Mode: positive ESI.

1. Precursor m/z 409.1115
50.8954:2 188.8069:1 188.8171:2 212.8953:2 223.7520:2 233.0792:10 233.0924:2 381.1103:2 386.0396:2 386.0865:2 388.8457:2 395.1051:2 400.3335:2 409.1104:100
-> Ion formula probably C17H22NaO10+. This scan alone may not settle the call. Energy setting: 10.

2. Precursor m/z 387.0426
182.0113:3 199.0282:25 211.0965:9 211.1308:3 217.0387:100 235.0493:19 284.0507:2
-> Ion formula probably C16H16KN2O5S+. Another ion of the same compound would help confirm this. Energy setting: 30.
Peak assignments: 217.0387 = C9H10KN2O2+ | 235.0493 = C9H12KN2O3+

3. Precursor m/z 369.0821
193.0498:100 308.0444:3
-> Ion formula probably C16H17O10+. Energy setting: 25.
Ranked candidates for C16H16O10 [M+H]+: O=C(O)C1OC(OCc2cc(=O)oc3cc(O)ccc23)C(O)C(O)C1O (4%) | Cc1cc(=O)oc2c(OC3OC(C(=O)O)C(O)C(O)C3O)c(O)ccc12 (3%) | COc1cc2ccc(=O)oc2cc1OC1OC(C(=O)O)C(O)C(O)C1O (in silico) (3%) | something else (90%)
Peak assignments: 193.0498 = C10H9O4+

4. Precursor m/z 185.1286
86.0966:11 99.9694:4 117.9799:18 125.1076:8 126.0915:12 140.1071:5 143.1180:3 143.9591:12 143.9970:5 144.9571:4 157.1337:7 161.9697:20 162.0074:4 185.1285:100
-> C9H17N2O2+; most likely C9H16N2O2 as [M+H]+. No structure assigned. Energy setting: 10.

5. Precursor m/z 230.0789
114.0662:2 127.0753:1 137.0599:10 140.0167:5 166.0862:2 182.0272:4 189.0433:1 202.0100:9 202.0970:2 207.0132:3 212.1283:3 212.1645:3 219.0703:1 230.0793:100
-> Composition C11H13NNaO3+; not identified further. Another ion of the same compound would help confirm this. Energy setting: 15.

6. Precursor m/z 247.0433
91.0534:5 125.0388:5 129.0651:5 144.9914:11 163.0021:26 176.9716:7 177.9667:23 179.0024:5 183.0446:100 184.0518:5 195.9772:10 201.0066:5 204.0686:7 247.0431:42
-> Ion formula probably C8H16NaO3S2+. Another ion of the same compound would help confirm this. Energy setting: 20.
Peak assignments: 91.0534 = C7H7+ | 125.0388 = C5H10NaS+ | 183.0446 = C7H12NaO2S+ (loss of CH4OS) | 247.0431 = C8H16NaO3S2+ (precursor)

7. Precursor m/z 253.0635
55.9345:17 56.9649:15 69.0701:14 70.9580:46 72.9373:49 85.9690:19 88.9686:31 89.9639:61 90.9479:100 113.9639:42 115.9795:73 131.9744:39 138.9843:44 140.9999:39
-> Likely iron adduct ion: FeC10H17N2O2+. Energy setting: 60.

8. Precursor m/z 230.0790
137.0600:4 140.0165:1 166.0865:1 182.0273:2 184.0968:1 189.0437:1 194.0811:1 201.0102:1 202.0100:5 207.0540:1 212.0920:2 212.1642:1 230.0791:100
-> Composition C11H13NNaO3+; not identified further. Another ion of the same compound would help confirm this. Energy setting: 10.

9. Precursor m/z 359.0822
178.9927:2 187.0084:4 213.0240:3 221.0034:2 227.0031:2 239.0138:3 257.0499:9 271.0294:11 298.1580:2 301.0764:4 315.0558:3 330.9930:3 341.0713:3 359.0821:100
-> Precursor loses H2O to 341.0713, C6H10O4 to 213.0240. No confident formula. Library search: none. Energy setting: 15.

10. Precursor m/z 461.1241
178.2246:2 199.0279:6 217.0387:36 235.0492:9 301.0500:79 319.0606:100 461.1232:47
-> No confident formula. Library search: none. Energy setting: 25.

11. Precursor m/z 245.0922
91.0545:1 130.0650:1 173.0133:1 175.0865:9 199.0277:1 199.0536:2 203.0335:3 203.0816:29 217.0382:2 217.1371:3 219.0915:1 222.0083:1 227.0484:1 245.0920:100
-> C13H13N2O3+; most likely C13H12N2O3 as [M+H]+. No structure assigned. Energy setting: 10.
Peak assignments: 130.0650 = C9H8N+ | 175.0865 = C10H11N2O+ (loss of C3H2O2) | 203.0816 = C11H11N2O2+ (loss of C2H2O) | 245.0920 = C13H13N2O3+ (precursor)

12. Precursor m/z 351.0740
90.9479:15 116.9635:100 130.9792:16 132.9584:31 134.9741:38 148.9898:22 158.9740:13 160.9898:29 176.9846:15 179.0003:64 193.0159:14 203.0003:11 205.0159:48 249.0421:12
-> Likely iron adduct ion: FeC12H23O8+. Energy setting: 60.

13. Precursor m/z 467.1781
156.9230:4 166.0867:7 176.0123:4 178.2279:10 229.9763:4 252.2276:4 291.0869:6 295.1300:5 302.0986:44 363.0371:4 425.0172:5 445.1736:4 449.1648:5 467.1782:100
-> C20H27N4O9+; most likely C20H26N4O9 as [M+H]+. No structure assigned. This scan alone may not settle the call. Energy setting: 10.
Peak assignments: 166.0867 = C9H12NO2+ | 291.0869 = C15H15O6+ | 295.1300 = C14H19N2O5+ | 302.0986 = C11H16N3O7+ | 467.1782 = C20H27N4O9+ (precursor)

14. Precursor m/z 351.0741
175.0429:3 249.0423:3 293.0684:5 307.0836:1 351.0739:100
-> Ion formula probably C12H16N4NaO5S+. Energy setting: 15.
Peak assignments: 175.0429 = C7H11O3S+ | 249.0423 = C8H10N4NaO2S+ | 293.0684 = C10H14N4NaO3S+ (loss of C2H2O2) | 307.0836 = C11H16N4NaO3S+ (loss of CO2) | 351.0739 = C12H16N4NaO5S+ (precursor)

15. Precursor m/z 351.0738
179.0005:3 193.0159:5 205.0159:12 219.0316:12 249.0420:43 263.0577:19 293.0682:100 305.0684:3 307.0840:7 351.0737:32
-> Likely iron adduct ion: FeC12H23O8+. Energy setting: 30.

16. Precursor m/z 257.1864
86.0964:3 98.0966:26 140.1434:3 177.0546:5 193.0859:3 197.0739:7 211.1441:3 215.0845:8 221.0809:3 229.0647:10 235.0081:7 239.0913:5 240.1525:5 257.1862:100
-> Ion formula probably C13H25N2O3+. Energy setting: 15.

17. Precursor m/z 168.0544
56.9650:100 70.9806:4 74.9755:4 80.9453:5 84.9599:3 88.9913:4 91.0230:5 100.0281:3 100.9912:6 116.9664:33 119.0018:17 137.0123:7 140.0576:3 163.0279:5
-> Reads as metal adduct ion. Energy setting: 50.

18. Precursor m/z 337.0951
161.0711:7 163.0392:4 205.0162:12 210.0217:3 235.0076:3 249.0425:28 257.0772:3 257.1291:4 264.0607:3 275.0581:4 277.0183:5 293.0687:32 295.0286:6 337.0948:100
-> Precursor loses HPO3 to 257.1291. Formula candidates: C16H18ClN2O4+ (score 0.34, explains 65%). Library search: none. Energy setting: 25.

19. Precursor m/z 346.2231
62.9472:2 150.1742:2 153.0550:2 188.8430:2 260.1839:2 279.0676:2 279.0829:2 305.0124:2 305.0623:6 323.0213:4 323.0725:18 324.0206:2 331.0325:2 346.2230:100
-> Composition C17H32NO6+; not identified further. This scan alone may not settle the call. Energy setting: 10.

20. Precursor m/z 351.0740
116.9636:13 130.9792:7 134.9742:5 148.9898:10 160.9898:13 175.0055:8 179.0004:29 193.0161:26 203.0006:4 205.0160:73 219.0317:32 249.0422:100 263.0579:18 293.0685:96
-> Likely iron adduct ion: FeC12H23O8+. Energy setting: 40.

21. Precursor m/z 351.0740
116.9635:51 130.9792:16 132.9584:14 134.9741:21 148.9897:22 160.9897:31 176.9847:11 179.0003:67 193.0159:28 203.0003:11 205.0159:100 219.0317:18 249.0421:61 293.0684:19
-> Likely iron adduct ion: FeC12H23O8+. Energy setting: 50.

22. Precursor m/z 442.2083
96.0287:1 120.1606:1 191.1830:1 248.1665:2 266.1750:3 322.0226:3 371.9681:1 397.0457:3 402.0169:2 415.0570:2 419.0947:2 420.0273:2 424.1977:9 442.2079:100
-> Composition C21H32NO9+; not identified further. This scan alone may not settle the call. Energy setting: 10.

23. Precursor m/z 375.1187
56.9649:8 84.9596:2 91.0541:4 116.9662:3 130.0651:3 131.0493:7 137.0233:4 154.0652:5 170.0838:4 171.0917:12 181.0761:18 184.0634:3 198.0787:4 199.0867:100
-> Precursor loses C6H8O6 to 199.0867. Small ions: 171.0917 C11H11N2+. Formula candidates: C18H19N2O7+ (score 0.44, explains 85%). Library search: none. Energy setting: 80.

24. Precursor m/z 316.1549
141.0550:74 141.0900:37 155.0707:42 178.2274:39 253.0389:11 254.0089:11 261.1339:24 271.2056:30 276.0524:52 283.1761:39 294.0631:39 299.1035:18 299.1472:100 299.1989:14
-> Composition C18H22NO4+; not identified further. This scan alone may not settle the call. Much of the strong signal is not assigned to this ion. Energy setting: 10.

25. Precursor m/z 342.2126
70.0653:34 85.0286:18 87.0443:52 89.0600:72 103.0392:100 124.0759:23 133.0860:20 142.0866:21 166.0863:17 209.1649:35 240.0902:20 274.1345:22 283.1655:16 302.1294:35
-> Ion formula probably C14H32NO8+. Energy setting: 40.
Ranked candidates for C14H28O8 [M+NH4]+: formylmethyl hexaethylene glycol, O=CCOCCOCCOCCOCCOCCOCCO (10%) | something else (90%)
Peak assignments: 70.0653 = C4H8N+ | 85.0286 = C4H5O2+ | 87.0443 = C4H7O2+ | 89.0600 = C4H9O2+ | 103.0392 = C4H7O3+ | 124.0759 = C7H10NO+ | 133.0860 = C6H13O3+ | 142.0866 = C7H12NO2+ | 166.0863 = C9H12NO2+

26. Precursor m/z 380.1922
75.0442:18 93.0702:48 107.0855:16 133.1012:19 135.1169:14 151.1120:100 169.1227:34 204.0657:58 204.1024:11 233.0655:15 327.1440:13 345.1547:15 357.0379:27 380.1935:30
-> Ion formula probably C16H30NO9+. Energy setting: 10.
Peak assignments: 75.0442 = C3H7O2+ | 93.0702 = C7H9+ | 107.0855 = C8H11+ | 133.1012 = C10H13+ | 135.1169 = C10H15+ | 151.1120 = C10H15O+ | 169.1227 = C10H17O2+ | 204.0657 = C11H10NO3+ | 204.1024 = C12H14NO2+ | 233.0655 = C9H13O7+ | 327.1440 = C16H23O7+ (loss of 2 H2O + NH3) | 345.1547 = C16H25O8+ (loss of H2O + NH3) | 380.1935 = C16H30NO9+ (precursor)

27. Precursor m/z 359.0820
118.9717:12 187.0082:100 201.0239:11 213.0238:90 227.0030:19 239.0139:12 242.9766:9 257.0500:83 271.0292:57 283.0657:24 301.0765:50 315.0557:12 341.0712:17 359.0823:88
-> Precursor loses H2O to 341.0712, C6H10O4 to 213.0238. No confident formula. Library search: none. Energy setting: 25.

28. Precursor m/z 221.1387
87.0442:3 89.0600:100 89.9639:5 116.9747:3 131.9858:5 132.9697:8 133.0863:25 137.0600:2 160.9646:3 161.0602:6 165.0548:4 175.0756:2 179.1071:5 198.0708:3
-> C10H21O5+; most likely C10H20O5 as [M+H]+. No structure assigned. This scan alone may not settle the call. Energy setting: 25.
Ranked candidates: 15-Crown-5, C1COCCOCCOCCOCCO1 as [M+H]+ (45%) | pentaethylene glycol, OCCOCCOCCOCCOCCO as [M+H-H2O]+ (12%) | something else (43%)
Peak assignments: 89.0600 = C4H9O2+ | 133.0863 = C6H13O3+ (loss of C4H8O2)

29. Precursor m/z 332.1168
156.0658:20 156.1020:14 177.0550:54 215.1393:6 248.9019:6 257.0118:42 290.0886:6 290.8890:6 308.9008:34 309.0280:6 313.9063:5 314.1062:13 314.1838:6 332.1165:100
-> Precursor loses H2O to 314.1062. Small ions: 156.1020 C8H14NO2+, 156.0658 C7H10NO3+. No confident formula. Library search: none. Energy setting: 15.

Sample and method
Species named by the depositors: Homo sapiens
Title: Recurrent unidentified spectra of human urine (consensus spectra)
